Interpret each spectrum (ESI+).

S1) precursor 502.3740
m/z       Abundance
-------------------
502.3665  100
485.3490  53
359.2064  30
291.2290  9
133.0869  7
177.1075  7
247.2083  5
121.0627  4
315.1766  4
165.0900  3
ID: Unknown. It comes off at 1.5 min.

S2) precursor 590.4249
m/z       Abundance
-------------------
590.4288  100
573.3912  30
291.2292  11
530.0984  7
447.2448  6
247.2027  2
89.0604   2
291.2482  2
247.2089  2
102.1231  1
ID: Best ion formula, uncertain: C31H60NO9+. A better scan would help confirm this. It comes off at 1.5 min.

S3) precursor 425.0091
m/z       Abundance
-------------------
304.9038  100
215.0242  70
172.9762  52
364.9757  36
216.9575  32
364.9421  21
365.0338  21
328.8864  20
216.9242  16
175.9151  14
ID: Reads as inorganic or metal-containing ion. Confidence 0.65. It comes off at 1.6 min.

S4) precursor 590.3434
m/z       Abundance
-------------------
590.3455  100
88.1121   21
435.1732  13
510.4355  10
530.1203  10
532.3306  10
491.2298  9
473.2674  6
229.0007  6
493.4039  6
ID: Best ion formula, uncertain: C27H54NNaO9P+. Another ion of the same compound would help confirm this. It comes off at 1.8 min.

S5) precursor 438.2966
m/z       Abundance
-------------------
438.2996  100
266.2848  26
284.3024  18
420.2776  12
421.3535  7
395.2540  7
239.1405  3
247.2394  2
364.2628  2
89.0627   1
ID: Tentatively the lipid LPE O-16:1 (C21H44NO6P, [M+H]+). It comes off at 1.9 min.

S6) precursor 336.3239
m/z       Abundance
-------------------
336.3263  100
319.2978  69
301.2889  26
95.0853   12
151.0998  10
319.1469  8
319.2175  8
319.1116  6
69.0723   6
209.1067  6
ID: Best ion formula, uncertain: C22H42NO+. A better scan would help confirm this. Confidence 0.72. It comes off at 2.0 min.
Annotated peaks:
  95.0853 C7H11+
  301.2889 C22H37+ loss of H2O + NH3
  319.2978 C22H39O+ loss of NH3
  336.3263 precursor

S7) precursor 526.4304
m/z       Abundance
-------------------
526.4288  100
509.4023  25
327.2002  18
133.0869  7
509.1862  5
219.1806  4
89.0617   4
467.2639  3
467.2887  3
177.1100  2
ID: Likely formula C27H56O8 ([M+NH4]+, ion C27H60NO8+). Class: Organooxygen compounds. A better scan would help confirm this. Confidence 0.83. It comes off at 2.1 min.
Annotated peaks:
  327.2002 C14H31O8+
  509.4023 C27H57O8+ loss of NH3
  526.4288 precursor

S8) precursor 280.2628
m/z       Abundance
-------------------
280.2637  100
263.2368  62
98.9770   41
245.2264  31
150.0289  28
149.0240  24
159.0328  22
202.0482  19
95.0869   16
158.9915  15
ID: Best ion formula, uncertain: C18H34NO+. It comes off at 2.1 min.

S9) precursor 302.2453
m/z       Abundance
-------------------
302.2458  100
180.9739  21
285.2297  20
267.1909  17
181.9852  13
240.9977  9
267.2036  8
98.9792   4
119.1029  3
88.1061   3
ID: Composition C18H33NNaO+; not identified further. Another ion of the same compound would help confirm this. It comes off at 2.1 min.

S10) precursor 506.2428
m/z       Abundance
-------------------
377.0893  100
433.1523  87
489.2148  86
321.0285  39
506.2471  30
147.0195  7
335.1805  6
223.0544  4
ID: Likely formula C23H38O7P2 ([M+NH4]+, ion C23H42NO7P2+). Confidence 0.81. It comes off at 2.1 min.
Candidates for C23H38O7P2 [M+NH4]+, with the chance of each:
  CC(C)(C)c1cc(C(C)(C)C)c(OP2OCC3(CO2)COP(=O)(O)OC3)c(C(C)(C)C)c1 (in silico) 0.18
  something else 0.82
Annotated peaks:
  147.0195 C5H8O3P+
  321.0285 C11H15O7P2+
  377.0893 C15H23O7P2+
  433.1523 C19H31O7P2+ loss of C4H11N
  489.2148 C23H39O7P2+ loss of NH3
  506.2471 precursor

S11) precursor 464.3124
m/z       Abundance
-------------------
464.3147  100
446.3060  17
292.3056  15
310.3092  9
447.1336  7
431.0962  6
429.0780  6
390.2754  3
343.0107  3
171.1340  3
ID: Best ion formula, uncertain: C23H47NO6P+. It comes off at 2.2 min.

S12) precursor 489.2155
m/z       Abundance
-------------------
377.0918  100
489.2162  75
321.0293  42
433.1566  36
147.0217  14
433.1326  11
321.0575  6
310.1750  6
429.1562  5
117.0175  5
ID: Best ion formula, uncertain: C23H39O7P2+. Another ion of the same compound would help confirm this. Confidence 0.56. It comes off at 2.2 min.
Annotated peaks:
  117.0175 C4H5O4+
  321.0293 C11H15O7P2+
  377.0918 C15H23O7P2+
  429.1562 C20H31O6P2+ loss of C3H8O
  489.2162 precursor

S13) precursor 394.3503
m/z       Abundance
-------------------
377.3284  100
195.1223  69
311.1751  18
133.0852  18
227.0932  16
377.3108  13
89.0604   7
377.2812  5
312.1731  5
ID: Best ion formula, uncertain: C21H48NO5+. A better scan would help confirm this. It comes off at 2.2 min.

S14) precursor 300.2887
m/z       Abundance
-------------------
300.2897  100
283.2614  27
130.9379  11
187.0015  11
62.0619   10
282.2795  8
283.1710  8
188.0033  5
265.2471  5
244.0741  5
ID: Likely formula C18H37NO2 ([M+H]+, ion C18H38NO2+). It comes off at 2.4 min.

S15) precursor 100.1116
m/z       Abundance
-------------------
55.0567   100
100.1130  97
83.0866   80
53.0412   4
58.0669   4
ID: Composition C6H14N+; not identified further. A better scan would help confirm this. It comes off at 2.4 min.

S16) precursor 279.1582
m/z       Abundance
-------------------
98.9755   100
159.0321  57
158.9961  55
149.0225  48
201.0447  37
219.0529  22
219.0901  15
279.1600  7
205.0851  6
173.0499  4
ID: Likely calcium adduct ion: CaC10H27N2O4+. Confidence 0.73. It comes off at 2.4 min.

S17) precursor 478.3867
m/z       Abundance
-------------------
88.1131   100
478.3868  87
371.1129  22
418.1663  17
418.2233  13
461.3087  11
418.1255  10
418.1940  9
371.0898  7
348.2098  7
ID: Best ion formula, uncertain: C29H52NO4+. A better scan would help confirm this. It comes off at 2.4 min.

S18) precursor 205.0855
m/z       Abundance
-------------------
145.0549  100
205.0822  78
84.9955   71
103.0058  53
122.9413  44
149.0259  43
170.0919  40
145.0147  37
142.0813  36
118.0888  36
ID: Not annotated. It comes off at 2.5 min.

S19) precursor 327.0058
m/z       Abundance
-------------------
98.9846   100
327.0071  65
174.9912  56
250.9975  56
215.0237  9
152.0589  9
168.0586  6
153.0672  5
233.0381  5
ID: Best ion formula, uncertain: C9H19Cl3O4P+. It comes off at 2.5 min.

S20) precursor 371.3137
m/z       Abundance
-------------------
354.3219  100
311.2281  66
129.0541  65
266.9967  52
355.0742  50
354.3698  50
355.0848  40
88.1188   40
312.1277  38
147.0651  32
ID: Best ion formula, uncertain: C22H43O4+. A better scan would help confirm this. It comes off at 2.5 min.

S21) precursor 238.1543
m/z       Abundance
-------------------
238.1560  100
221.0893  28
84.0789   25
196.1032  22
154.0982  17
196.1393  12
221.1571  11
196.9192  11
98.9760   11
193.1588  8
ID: No annotation. It comes off at 2.5 min.

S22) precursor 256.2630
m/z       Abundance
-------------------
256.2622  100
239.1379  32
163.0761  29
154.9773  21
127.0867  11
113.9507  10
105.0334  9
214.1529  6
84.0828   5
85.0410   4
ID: Best ion formula, uncertain: C16H34NO+. It comes off at 2.5 min.

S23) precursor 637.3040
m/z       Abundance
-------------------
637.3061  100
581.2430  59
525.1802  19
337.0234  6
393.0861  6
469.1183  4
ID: Best ion formula, uncertain: C33H51O8P2+. Another ion of the same compound would help confirm this. Confidence 0.73. It comes off at 2.6 min.
Annotated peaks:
  337.0234 C11H15O8P2+
  393.0861 C15H23O8P2+
  469.1183 C21H27O8P2+
  525.1802 C25H35O8P2+
  581.2430 C29H43O8P2+ loss of C4H8
  637.3061 precursor

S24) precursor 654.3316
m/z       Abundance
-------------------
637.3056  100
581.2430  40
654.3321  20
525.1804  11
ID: [M+NH4]+ of C33H50O8P2; best candidate, uncertain: CC(C)(C)c1ccc(OP2(=O)OCC3(CO2)COP(=O)(Oc2ccc(C(C)(C)C)cc2C(C)(C)C)OC3)c(C(C)(C)C)c1. Confidence 0.63. It comes off at 2.6 min.
Candidates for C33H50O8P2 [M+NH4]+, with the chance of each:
  CC(C)(C)c1ccc(OP2(=O)OCC3(CO2)COP(=O)(Oc2ccc(C(C)(C)C)cc2C(C)(C)C)OC3)c(C(C)(C)C)c1 0.63
  something else 0.37
Annotated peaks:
  525.1804 C25H35O8P2+
  581.2430 C29H43O8P2+ loss of C4H11N
  637.3056 C33H51O8P2+ loss of NH3
  654.3321 precursor

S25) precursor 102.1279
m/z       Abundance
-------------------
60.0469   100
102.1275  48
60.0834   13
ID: Best ion formula, uncertain: C6H16N+. It comes off at 2.6 min.

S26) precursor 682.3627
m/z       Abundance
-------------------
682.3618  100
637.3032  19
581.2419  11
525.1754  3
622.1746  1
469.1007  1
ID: Tentative formulas, best first: C35H56NO10S+, score 0.11. Neutral losses: C2H7N to 637.3032. It comes off at 2.6 min.

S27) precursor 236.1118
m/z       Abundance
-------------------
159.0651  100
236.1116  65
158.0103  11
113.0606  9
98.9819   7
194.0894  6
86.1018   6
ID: Likely triacetin, CC(=O)OCC(COC(C)=O)OC(C)=O or a close isomer (C9H14O6, [M+NH4]+). Confidence 0.78. It comes off at 2.6 min.
Candidates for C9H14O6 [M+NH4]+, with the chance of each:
  triacetin, CC(=O)OCC(COC(C)=O)OC(C)=O 0.39
  something else 0.61
Annotated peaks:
  113.0606 C6H9O2+
  159.0651 C7H11O4+ loss of C2H7NO2
  236.1116 precursor

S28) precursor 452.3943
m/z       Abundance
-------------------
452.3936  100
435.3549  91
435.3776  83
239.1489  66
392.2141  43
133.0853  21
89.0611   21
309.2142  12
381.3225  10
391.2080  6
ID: Composition C24H54NO6+; not identified further. A better scan would help confirm this. It comes off at 2.6 min.

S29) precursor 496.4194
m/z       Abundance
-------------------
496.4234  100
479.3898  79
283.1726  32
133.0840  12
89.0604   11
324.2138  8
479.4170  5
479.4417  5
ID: Best ion formula, uncertain: C26H58NO7+. A better scan would help confirm this. It comes off at 2.6 min.

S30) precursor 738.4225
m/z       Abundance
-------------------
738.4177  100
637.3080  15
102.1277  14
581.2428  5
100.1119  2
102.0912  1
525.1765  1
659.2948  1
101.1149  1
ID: Fragments with one fitting formula: 102.1277 C6H16N+, 100.1119 C6H14N+. It comes off at 2.6 min.

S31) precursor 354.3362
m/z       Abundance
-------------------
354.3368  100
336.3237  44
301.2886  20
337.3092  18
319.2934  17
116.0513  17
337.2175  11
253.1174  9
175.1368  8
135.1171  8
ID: Best ion formula, uncertain: C22H44NO2+. A better scan would help confirm this. It comes off at 2.7 min.

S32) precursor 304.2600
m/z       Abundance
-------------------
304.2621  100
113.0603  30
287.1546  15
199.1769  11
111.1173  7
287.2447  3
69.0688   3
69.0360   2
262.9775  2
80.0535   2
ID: Composition C18H35NNaO+; not identified further. Another ion of the same compound would help confirm this. It comes off at 2.7 min.

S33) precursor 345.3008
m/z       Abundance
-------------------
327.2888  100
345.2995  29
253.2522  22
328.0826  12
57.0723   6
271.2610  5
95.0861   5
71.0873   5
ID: Tentatively the lipid MG 17:0 (C20H40O4, [M+H]+). Confidence 0.62. It comes off at 3.2 min.
Annotated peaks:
  95.0861 C7H11+
  253.2522 C17H33O+ loss of C3H8O3
  327.2888 C20H39O3+ loss of H2O
  345.2995 precursor

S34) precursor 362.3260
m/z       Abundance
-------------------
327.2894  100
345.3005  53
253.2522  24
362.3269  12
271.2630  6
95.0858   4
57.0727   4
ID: Probably MG 17:0, C20H40O4, as [M+NH4]+. Confidence 0.83. It comes off at 3.2 min.
Annotated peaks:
  95.0858 C7H11+
  253.2522 C17H33O+
  271.2630 C17H35O2+ loss of C3H9NO2
  327.2894 C20H39O3+ loss of H2O + NH3
  345.3005 C20H41O4+ loss of NH3
  362.3269 precursor

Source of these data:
Organism or sample type: Homo sapiens
Material: plasma
Project: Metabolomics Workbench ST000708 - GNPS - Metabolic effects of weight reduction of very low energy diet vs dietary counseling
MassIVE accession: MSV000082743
